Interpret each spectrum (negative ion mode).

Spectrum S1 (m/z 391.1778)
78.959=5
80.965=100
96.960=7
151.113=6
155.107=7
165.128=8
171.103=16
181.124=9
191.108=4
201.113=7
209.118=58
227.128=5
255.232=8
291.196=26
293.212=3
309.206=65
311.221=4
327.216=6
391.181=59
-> Low-mass fragments fit 171.103 C9H15O3-, 165.128 C11H17O-, 155.107 C9H15O2-, 151.113 C10H15O-. It comes off at 277 s. Energy setting: 30.

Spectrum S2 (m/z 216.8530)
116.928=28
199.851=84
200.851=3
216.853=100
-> Reads as inorganic or metal-containing ion. (p = 0.80). It comes off at 279 s. Energy setting: 30.

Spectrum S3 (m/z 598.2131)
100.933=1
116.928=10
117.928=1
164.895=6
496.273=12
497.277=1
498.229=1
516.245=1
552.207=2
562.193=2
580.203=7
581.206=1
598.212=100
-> Neutral losses: H2O to 580.203, 2 H2O to 562.193, CH2O2 to 552.207. It comes off at 279 s. Energy setting: 30.

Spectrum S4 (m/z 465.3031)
96.960=7 (HO4S-)
152.996=1
447.308=1
465.306=100 (precursor)
-> Tentatively cholesterol sulfate, CC(C)CCCC(C)C1CCC2C3CC=C4CC(OS(=O)(=O)O)CCC4(C)C3CCC12C or a related isomer (C27H46O4S, [M-H]-). Likely class: Steroids and steroid derivatives. (p = 0.52). It comes off at 279 s. Energy setting: 30.
Candidates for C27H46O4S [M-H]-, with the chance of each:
cholesterol sulfate, CC(C)CCCC(C)C1CCC2C3CC=C4CC(OS(=O)(=O)O)CCC4(C)C3CCC12C, p=0.39
CC(C)CCCC(C)C1CCC2C3CC=C4C(OS(=O)(=O)O)CCCC4(C)C3CCC12C, p=0.11
CC(CCC(C)(C)C)C1CCC2C3CC=C4CC(OS(=O)(=O)O)CCC4(C)C3CCC12C, p=0.09
CC(C)CCCC(C)C1CC2C3CC=C4CC(OS(=O)(=O)O)CCC4(C)C3CCC2(C)C1, p=0.06
CC(C)CCCC(C)C1CCC2C3CC=C4CCCC(OS(=O)(=O)O)C4(C)C3CCC12C, p=0.04
other, p=0.31

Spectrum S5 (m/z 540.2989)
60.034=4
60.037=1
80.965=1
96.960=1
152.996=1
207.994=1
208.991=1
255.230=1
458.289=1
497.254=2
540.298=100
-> Tentative composition C28H46NO7S-. Another ion of the same compound would help confirm this. It comes off at 279 s. Energy setting: 30.

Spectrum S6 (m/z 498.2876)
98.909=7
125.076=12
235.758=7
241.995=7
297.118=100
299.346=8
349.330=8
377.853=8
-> Tentative composition C26H44NO6S-. A better scan would help confirm this. It comes off at 280 s. Energy setting: 30.

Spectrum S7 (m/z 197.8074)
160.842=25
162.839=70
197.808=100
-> Reads as inorganic or metal-containing ion. (p = 0.65). It comes off at 280 s. Energy setting: 30.

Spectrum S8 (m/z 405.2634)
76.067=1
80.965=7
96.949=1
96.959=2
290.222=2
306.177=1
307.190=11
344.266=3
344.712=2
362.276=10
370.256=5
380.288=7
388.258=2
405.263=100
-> Tentative composition C24H37O5-. It comes off at 280 s. Energy setting: 30.

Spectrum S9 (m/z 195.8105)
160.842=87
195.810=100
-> Reads as inorganic or metal-containing ion. (p = 0.80). It comes off at 280 s. Energy setting: 30.

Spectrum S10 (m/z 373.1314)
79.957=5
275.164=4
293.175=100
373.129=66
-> Neutral losses: SO3 to 293.175. Tentative formulas, best first: C17H25O7S- 0.16. It comes off at 281 s. Energy setting: 30.

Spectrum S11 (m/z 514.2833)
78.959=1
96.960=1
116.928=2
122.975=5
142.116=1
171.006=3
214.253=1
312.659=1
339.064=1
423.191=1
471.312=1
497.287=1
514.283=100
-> Tentative composition C26H44NO7S-. Possibly formed in the source. It comes off at 281 s. Energy setting: 30.

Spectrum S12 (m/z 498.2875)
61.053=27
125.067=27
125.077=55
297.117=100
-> Tentative composition C26H44NO6S-. A better scan would help confirm this. It comes off at 281 s. Energy setting: 30.

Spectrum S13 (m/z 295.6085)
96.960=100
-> Reads as inorganic or metal-containing ion. (p = 0.80). It comes off at 281 s. Energy setting: 30.

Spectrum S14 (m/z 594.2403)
514.282=100 (C26H44NO7S- loss of SO3)
515.286=8
-> Ion C26H44NO10S2-, likely [M-H]- of C26H45NO10S2; structure open. Likely class: Steroids and steroid derivatives. (p = 0.89). It comes off at 281 s. Energy setting: 30.
Candidates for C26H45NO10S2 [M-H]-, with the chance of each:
CC(CCC(=O)NCCS(=O)(=O)O)C1CCC2C3C(OS(=O)(=O)O)CC4CC(O)CCC4(C)C3CC(O)C12C, p=0.12
CC(CCC(=O)NCCS(=O)(=O)O)C1CCC2C3C(OS(=O)(=O)O)C(O)C4CC(O)CCC4(C)C3CCC12C, p=0.10
3-Sulfocholyltaurine, CC(CCC(=O)NCCS(=O)(=O)O)C1CCC2C3C(O)CC4CC(OS(=O)(=O)O)CCC4(C)C3CC(O)C12C, p=0.10
other, p=0.68

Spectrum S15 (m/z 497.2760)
75.008=1 (C2H3O3-)
113.024=1 (C5H5O3-)
497.276=100 (precursor)
-> Tentative composition C26H41O9-. Another ion of the same compound would help confirm this. (p = 0.73). It comes off at 283 s. Energy setting: 30.

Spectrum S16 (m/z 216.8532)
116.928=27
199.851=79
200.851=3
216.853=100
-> Reads as inorganic or metal-containing ion. (p = 0.80). It comes off at 283 s. Energy setting: 30.

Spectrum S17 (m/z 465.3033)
96.960=8 (HO4S-)
124.007=1
152.996=1
465.304=100 (precursor)
-> Tentatively cholesterol sulfate, CC(C)CCCC(C)C1CCC2C3CC=C4CC(OS(=O)(=O)O)CCC4(C)C3CCC12C or a related isomer (C27H46O4S, [M-H]-). Likely class: Steroids and steroid derivatives. (p = 0.52). It comes off at 283 s. Energy setting: 30.
Candidates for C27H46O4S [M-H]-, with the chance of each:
cholesterol sulfate, CC(C)CCCC(C)C1CCC2C3CC=C4CC(OS(=O)(=O)O)CCC4(C)C3CCC12C, p=0.36
CC(C)CCCC(C)C1CCC2C3CC=C4C(OS(=O)(=O)O)CCCC4(C)C3CCC12C, p=0.12
CC(CCC(C)(C)C)C1CCC2C3CC=C4CC(OS(=O)(=O)O)CCC4(C)C3CCC12C, p=0.08
CC(C)CCCC(C)C1CC2C3CC=C4CC(OS(=O)(=O)O)CCC4(C)C3CCC2(C)C1, p=0.06
CC(C)CCCC(C)C1CCC2C3CC=C4CCCC(OS(=O)(=O)O)C4(C)C3CCC12C, p=0.04
other, p=0.34

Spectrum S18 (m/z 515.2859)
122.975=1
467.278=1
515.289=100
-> Tentative composition C26H44NO7S-. What was isolated is the M+1 isotope of that ion. (p = 0.70). It comes off at 283 s. Energy setting: 30.

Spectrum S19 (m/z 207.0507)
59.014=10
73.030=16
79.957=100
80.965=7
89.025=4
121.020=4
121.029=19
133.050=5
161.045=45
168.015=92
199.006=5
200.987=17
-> The ion is C7H11O7-. Much of the strong signal is not assigned to this ion. It comes off at 284 s. Energy setting: 30.

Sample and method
Organism: Mus musculus
MS platform: Thermo Orbitrap Exploris 120
This injection: treatment: sodium fluoride (gavage); strain: C57BL/6J; time: 8 weeks; extract: 80% methanol-water; dose: 12 mg/kg; material: ileal contents
Study: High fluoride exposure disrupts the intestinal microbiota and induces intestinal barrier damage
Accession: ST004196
